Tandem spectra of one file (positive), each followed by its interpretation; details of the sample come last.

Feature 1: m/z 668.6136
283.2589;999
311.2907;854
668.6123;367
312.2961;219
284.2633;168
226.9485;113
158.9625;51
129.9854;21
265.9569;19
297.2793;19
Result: Ion formula probably C41H82NO5+. A better scan would help confirm this. Some main peaks are unassigned, so the spectrum may be mixed. It comes off at 689 s.

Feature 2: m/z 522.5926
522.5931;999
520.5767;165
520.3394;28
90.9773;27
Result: Reads as inorganic or metal-containing ion. Confidence 0.80. It comes off at 694 s.

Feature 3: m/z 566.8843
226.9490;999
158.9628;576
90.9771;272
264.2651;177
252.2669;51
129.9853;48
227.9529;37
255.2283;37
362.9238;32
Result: Reads as inorganic or metal-containing ion. Confidence 0.80. It comes off at 701 s.

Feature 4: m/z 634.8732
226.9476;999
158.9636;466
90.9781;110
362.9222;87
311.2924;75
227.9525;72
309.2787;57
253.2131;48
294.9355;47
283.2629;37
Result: Reads as inorganic or metal-containing ion. Confidence 0.80. It comes off at 704 s.

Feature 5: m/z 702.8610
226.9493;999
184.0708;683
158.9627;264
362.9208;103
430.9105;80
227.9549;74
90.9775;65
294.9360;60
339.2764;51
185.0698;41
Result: Reads as salt cluster ion (C7H14O21P2Na9+). A better scan would help confirm this. Confidence 0.74. It comes off at 705 s.

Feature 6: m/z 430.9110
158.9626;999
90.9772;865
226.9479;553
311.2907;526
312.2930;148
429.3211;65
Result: Reads as salt cluster ion (C6H6O12Na7+). Confidence 0.84. It comes off at 708 s.

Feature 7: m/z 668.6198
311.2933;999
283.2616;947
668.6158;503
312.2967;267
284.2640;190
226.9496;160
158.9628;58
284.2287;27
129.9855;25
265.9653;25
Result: Formula candidates: C41H82NO5+ (score 0.56, explains 47%). Assuming C41H82NO5+: main product ions: 311.2933 C20H39O2+, 283.2616 C18H35O2+. It comes off at 721 s.

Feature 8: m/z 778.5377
146.9811;999 C2H5NaO4P+
778.5349;735 C42H78NNaO8P+ precursor
595.4708;660
184.0724;606
719.4634;535 C39H69NaO8P+ loss of C3H9N
573.4884;284
596.4709;262
720.4669;224
721.4767;172 C39H71NaO8P+ loss of C3H7N
86.0980;139
Result: Ion C42H78NNaO8P+, likely [M+Na]+ of C42H78NO8P; structure open. Confidence 0.85. It comes off at 727 s.

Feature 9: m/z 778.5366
146.9811;999 C2H5NaO4P+
778.5369;816
595.4689;510
719.4619;494 C39H69NaO8P+ loss of C3H9N
184.0720;385
573.4871;262
596.4732;255
720.4664;215
721.4775;144 C39H71NaO8P+ loss of C3H7N
597.4826;142
Result: Ion C42H78NNaO8P+, likely [M+Na]+ of C42H78NO8P; structure open. Confidence 0.85. It comes off at 730 s.

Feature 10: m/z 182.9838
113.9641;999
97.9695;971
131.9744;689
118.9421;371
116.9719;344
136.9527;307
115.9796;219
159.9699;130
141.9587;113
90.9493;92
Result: Reads as inorganic or metal-containing ion. Confidence 0.80. It comes off at 740 s.

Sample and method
Species: Mus musculus
Mass spectrometer: impact
Preparation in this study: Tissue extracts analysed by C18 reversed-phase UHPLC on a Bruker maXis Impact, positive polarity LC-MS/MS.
Sample: treatment: GBS colonization; material: uterus; method: C18 RP-UHPLC positive maXis Impact
